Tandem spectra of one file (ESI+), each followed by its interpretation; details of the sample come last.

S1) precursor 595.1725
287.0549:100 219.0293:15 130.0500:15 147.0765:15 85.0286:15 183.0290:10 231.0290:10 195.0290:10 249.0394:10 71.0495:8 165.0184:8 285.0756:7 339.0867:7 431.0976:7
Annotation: Tentative formulas, best first: C33H27N2O9+ (96% of fragment height). By mass alone: 147.0765 C5H11N2O3+, 130.0500 C5H8NO3+, 85.0286 C4H5O2+, 71.0495 C4H7O+. Eluted at 8.7 min.

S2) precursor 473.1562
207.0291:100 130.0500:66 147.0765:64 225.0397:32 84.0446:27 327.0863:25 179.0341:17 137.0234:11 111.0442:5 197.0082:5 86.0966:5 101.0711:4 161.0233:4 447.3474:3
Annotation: Tentative composition C23H25N2O9+. Estimated probability 0.59. Eluted at 8.7 min.
Annotated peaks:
- 327.0863 = C18H15O6+
- 225.0397 = C10H9O6+
- 207.0291 = C10H7O5+
- 197.0082 = C8H5O6+
- 179.0341 = C9H7O4+
- 147.0765 = C5H11N2O3+
- 137.0234 = C7H5O3+
- 130.0500 = C5H8NO3+
- 111.0442 = C6H7O2+
- 86.0966 = C5H12N+
- 84.0446 = C4H6NO+

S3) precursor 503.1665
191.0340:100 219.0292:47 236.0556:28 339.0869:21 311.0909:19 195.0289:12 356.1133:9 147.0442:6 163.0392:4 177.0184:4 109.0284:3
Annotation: C24H27N2O10+; most likely C24H26N2O10 as [M+H]+. No structure assigned. A better scan would help confirm this. Estimated probability 0.77. Eluted at 8.8 min.
Annotated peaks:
- 356.1133 = C19H18NO6+
- 339.0869 = C19H15O6+
- 311.0909 = C18H15O5+
- 236.0556 = C11H10NO5+
- 219.0292 = C11H7O5+
- 195.0289 = C9H7O5+
- 191.0340 = C10H7O4+
- 147.0442 = C9H7O2+

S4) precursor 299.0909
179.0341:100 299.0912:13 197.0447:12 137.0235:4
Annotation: Tentative composition C17H15O5+. Estimated probability 0.51. Eluted at 9.1 min.
Annotated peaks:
- 299.0912 = C17H15O5+ precursor
- 197.0447 = C9H9O5+
- 179.0341 = C9H7O4+

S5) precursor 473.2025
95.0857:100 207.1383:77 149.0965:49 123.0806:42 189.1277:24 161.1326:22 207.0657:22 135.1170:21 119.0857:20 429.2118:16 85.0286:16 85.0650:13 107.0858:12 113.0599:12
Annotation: C22H33O11+; most likely C22H32O11 as [M+H]+. No structure assigned. Estimated probability 0.88. Eluted at 9.1 min.
Annotated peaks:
- 429.2118 = C21H33O9+
- 207.1383 = C13H19O2+
- 207.0657 = C11H11O4+
- 189.1277 = C13H17O+
- 161.1326 = C12H17+
- 149.0965 = C10H13O+
- 135.1170 = C10H15+
- 123.0806 = C8H11O+
- 119.0857 = C9H11+
- 113.0599 = C6H9O2+
- 107.0858 = C8H11+
- 95.0857 = C7H11+
- 85.0650 = C5H9O+
- 85.0286 = C4H5O2+

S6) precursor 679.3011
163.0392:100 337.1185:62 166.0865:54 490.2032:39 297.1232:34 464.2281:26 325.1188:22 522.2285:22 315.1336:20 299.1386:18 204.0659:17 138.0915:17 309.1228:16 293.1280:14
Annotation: [M+H]+ of C35H42N4O10; best candidate, uncertain: Hv-NCC-1, COC(=O)C1C(=O)c2c([nH]c(Cc3[nH]c(C=O)c(C)c3CCO)c2C)C1c1[nH]c(CC2NC(=O)C(C(O)CO)=C2C)c(C)c1CCC(=O)O. Estimated probability 0.58. Eluted at 9.1 min.
Annotated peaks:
- 522.2285 = C33H32NO5+
- 490.2032 = C32H28NO4+
- 464.2281 = C24H34NO8+
- 337.1185 = C19H17N2O4+
- 325.1188 = C18H17N2O4+
- 315.1336 = C17H19N2O4+
- 309.1228 = C18H17N2O3+
- 299.1386 = C17H19N2O3+
- 297.1232 = C17H17N2O3+
- 293.1280 = C18H17N2O2+
- 204.0659 = C11H10NO3+
- 166.0865 = C9H12NO2+
- 163.0392 = C9H7O3+
- 138.0915 = C8H12NO+
Possible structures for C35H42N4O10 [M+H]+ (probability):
- Hv-NCC-1, COC(=O)C1C(=O)c2c([nH]c(Cc3[nH]c(C=O)c(C)c3CCO)c2C)C1c1[nH]c(CC2NC(=O)C(C(O)CO)=C2C)c(C)c1CCC(=O)O 58%
- something else 42%

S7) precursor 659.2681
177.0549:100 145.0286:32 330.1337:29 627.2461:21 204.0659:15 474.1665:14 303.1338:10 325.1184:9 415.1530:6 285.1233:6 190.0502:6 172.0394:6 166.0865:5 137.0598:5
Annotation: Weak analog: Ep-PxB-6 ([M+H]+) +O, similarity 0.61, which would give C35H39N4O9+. Eluted at 9.1 min.

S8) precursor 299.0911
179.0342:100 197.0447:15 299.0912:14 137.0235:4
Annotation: Tentative composition C17H15O5+. Estimated probability 0.51. Eluted at 9.2 min.
Annotated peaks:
- 299.0912 = C17H15O5+ precursor
- 197.0447 = C9H9O5+
- 179.0342 = C9H7O4+

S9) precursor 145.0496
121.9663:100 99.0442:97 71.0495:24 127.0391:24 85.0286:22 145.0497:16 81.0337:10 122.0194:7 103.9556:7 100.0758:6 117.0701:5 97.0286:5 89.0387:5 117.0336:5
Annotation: The ion is C6H9O4+. Estimated probability 1.00. Eluted at 9.4 min.
Annotated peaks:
- 145.0497 = C6H9O4+ precursor
- 127.0391 = C6H7O3+
- 99.0442 = C5H7O2+
- 97.0286 = C5H5O2+
- 85.0286 = C4H5O2+
- 81.0337 = C5H5O+
- 71.0495 = C4H7O+

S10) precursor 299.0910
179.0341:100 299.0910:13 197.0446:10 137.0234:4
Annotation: Tentative composition C17H15O5+. May be an in-source fragment. Estimated probability 0.51. Eluted at 9.5 min.
Annotated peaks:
- 299.0910 = C17H15O5+ precursor
- 197.0446 = C9H9O5+
- 179.0341 = C9H7O4+

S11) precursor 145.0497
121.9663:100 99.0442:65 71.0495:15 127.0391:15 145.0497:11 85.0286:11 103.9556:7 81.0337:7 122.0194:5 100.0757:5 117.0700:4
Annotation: The ion is C6H9O4+. Estimated probability 1.00. Eluted at 9.6 min.
Annotated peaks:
- 145.0497 = C6H9O4+ precursor
- 127.0391 = C6H7O3+
- 99.0442 = C5H7O2+
- 85.0286 = C4H5O2+
- 81.0337 = C5H5O+
- 71.0495 = C4H7O+

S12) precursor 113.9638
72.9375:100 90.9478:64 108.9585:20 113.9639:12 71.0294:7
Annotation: Probably not a sample metabolite as such: iron adduct ion, FeC2H4NO+. Estimated probability 0.97. Eluted at 9.7 min.

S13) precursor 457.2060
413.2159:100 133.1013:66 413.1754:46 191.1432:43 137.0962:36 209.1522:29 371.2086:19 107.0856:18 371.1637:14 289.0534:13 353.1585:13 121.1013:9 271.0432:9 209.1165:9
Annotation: Losses from the precursor: CO2 to 413.2159, C12H20O10 to 133.1013. By mass alone: 137.0962 C9H13O+, 133.1013 C10H13+, 121.1013 C9H13+, 107.0856 C8H11+. Eluted at 9.8 min.

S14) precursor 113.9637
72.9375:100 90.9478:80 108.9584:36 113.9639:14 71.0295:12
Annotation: Probably not a sample metabolite as such: iron adduct ion, FeC2H4NO+. Estimated probability 0.97. Eluted at 9.9 min.

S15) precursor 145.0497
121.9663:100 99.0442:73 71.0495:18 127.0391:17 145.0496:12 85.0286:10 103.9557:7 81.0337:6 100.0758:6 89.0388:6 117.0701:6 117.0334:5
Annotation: The ion is C6H9O4+. Estimated probability 1.00. Eluted at 9.9 min.
Annotated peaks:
- 145.0496 = C6H9O4+ precursor
- 127.0391 = C6H7O3+
- 99.0442 = C5H7O2+
- 85.0286 = C4H5O2+
- 81.0337 = C5H5O+
- 71.0495 = C4H7O+

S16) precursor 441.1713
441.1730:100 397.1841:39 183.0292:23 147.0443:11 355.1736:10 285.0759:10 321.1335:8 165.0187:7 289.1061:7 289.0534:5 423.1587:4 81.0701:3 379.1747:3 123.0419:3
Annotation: Tentative composition C19H30NaO10+. A better scan would help confirm this. Estimated probability 0.73. Eluted at 9.9 min.
Annotated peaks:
- 441.1730 = C19H30NaO10+ precursor
- 397.1841 = C18H30NaO8+
- 379.1747 = C18H28NaO7+
- 355.1736 = C16H28NaO7+
- 321.1335 = C17H21O6+
- 289.0534 = C9H14NaO9+
- 285.0759 = C16H13O5+
- 183.0292 = C8H7O5+
- 165.0187 = C8H5O4+
- 147.0443 = C9H7O2+
- 123.0419 = C5H8NaO2+
- 81.0701 = C6H9+
Possible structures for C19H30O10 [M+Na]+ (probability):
- CC(C)C1=CC(OC2OC(COC(=O)CC(=O)O)C(O)C(O)C2O)C(C)(O)CC1 11%
- C=CC(C)(O)CCC=C(C)COC1OC(COC(=O)CC(=O)O)C(O)C(O)C1O (in silico) 3%
- something else 86%

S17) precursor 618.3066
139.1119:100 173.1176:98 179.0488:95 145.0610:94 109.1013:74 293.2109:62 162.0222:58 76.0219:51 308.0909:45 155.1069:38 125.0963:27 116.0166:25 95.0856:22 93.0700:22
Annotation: Tentative composition C28H48N3O10S+. Likely class: Carboxylic acids and derivatives. Estimated probability 0.76. Eluted at 10.0 min.
Annotated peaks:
- 293.2109 = C18H29O3+
- 173.1176 = C9H17O3+
- 162.0222 = C5H8NO3S+
- 155.1069 = C9H15O2+
- 145.0610 = C5H9N2O3+
- 139.1119 = C9H15O+
- 125.0963 = C8H13O+
- 116.0166 = C4H6NOS+
- 109.1013 = C8H13+
- 95.0856 = C7H11+
- 93.0700 = C7H9+
- 76.0219 = C2H6NS+

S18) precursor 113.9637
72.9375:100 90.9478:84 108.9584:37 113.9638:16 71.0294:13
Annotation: Probably not a sample metabolite as such: iron adduct ion, FeC2H4NO+. Estimated probability 0.97. Eluted at 10.0 min.

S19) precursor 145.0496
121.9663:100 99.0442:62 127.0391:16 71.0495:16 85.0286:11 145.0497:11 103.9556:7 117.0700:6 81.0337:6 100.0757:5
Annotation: The ion is C6H9O4+. Estimated probability 1.00. Eluted at 10.1 min.
Annotated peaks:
- 145.0497 = C6H9O4+ precursor
- 127.0391 = C6H7O3+
- 99.0442 = C5H7O2+
- 85.0286 = C4H5O2+
- 81.0337 = C5H5O+
- 71.0495 = C4H7O+

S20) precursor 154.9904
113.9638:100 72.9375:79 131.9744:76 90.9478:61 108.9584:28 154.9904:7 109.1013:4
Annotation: Reads as inorganic or metal-containing ion. Estimated probability 0.80. Eluted at 10.2 min.

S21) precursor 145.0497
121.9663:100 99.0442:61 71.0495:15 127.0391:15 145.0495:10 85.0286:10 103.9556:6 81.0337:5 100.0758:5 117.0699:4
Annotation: The ion is C6H9O4+. Eluted at 10.2 min.

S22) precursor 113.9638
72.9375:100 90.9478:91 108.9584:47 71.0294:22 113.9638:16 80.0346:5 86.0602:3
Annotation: Probably not a sample metabolite as such: iron adduct ion, FeC2H4NO+. Estimated probability 0.97. Eluted at 10.4 min.

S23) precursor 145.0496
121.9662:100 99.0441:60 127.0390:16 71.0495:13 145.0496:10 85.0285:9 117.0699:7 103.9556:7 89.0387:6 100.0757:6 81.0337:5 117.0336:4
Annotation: The ion is C6H9O4+. Some main peaks are unassigned, so the spectrum may be mixed. Eluted at 10.4 min.

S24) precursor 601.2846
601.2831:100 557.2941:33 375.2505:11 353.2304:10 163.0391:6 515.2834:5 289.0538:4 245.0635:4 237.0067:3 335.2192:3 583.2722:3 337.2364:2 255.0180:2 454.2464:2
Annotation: Tentative composition C27H46NaO13+. Estimated probability 0.66. Eluted at 10.5 min.
Annotated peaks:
- 601.2831 = C27H46NaO13+ precursor
- 583.2722 = C27H44NaO12+
- 557.2941 = C26H46NaO11+
- 515.2834 = C24H44NaO10+
- 375.2505 = C21H36NaO4+
- 353.2304 = C18H34NaO5+
- 335.2192 = C18H32NaO4+
- 289.0538 = C9H14NaO9+
- 245.0635 = C8H14NaO7+
- 163.0391 = C9H7O3+

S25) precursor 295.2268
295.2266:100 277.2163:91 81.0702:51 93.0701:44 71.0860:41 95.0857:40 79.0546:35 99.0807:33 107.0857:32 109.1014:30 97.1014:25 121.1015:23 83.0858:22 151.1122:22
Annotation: A weak lead: FA 18:3;O, C18H30O3, [M+H]+. Estimated probability 0.53. Eluted at 10.5 min.
Annotated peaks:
- 295.2266 = C18H31O3+ precursor
- 277.2163 = C18H29O2+
- 151.1122 = C10H15O+
- 121.1015 = C9H13+
- 109.1014 = C8H13+
- 107.0857 = C8H11+
- 99.0807 = C6H11O+
- 97.1014 = C7H13+
- 95.0857 = C7H11+
- 93.0701 = C7H9+
- 83.0858 = C6H11+
- 81.0702 = C6H9+
- 79.0546 = C6H7+
- 71.0860 = C5H11+

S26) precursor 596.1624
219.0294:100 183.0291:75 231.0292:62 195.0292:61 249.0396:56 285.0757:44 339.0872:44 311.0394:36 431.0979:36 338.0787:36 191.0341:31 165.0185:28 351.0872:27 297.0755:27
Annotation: Tentative composition C26H30NO15+. Estimated probability 0.70. Eluted at 10.5 min.
Annotated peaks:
- 431.0979 = C21H19O10+
- 351.0872 = C20H15O6+
- 339.0872 = C19H15O6+
- 338.0787 = C19H14O6+•
- 311.0394 = C13H11O9+
- 297.0755 = C17H13O5+
- 285.0757 = C16H13O5+
- 249.0396 = C12H9O6+
- 231.0292 = C12H7O5+
- 219.0294 = C11H7O5+
- 195.0292 = C9H7O5+
- 191.0341 = C10H7O4+
- 183.0291 = C8H7O5+
- 165.0185 = C8H5O4+

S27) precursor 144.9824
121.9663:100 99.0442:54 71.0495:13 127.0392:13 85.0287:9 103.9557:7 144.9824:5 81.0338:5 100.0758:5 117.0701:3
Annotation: Reads as inorganic or metal-containing ion. A better scan would help confirm this. Estimated probability 0.78. Eluted at 10.6 min.

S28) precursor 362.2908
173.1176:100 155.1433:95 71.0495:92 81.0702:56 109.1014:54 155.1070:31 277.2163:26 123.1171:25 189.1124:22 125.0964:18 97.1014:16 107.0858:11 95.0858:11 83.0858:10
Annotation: A weak lead: FA 19:1;O3, C19H36O5, [M+NH4]+. Estimated probability 0.64. Eluted at 10.6 min.
Annotated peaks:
- 277.2163 = C18H29O2+
- 189.1124 = C9H17O4+
- 173.1176 = C9H17O3+
- 155.1433 = C10H19O+
- 155.1070 = C9H15O2+
- 125.0964 = C8H13O+
- 123.1171 = C9H15+
- 109.1014 = C8H13+
- 107.0858 = C8H11+
- 97.1014 = C7H13+
- 95.0858 = C7H11+
- 83.0858 = C6H11+
- 81.0702 = C6H9+
- 71.0495 = C4H7O+

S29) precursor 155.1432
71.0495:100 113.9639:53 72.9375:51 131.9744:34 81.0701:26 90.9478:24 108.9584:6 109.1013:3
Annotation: C10H19O+; most likely C10H18O as [M+H]+. No structure assigned. Some main peaks are unassigned, so the spectrum may be mixed. Eluted at 10.6 min.

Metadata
Sample origin: Solanum lycopersicum
Instrument: Q Exactive
Method: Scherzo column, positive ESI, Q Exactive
Material: Core
Extract: methanol-water (1:1)
Project: Tomato Endophyte Positive Mode
MassIVE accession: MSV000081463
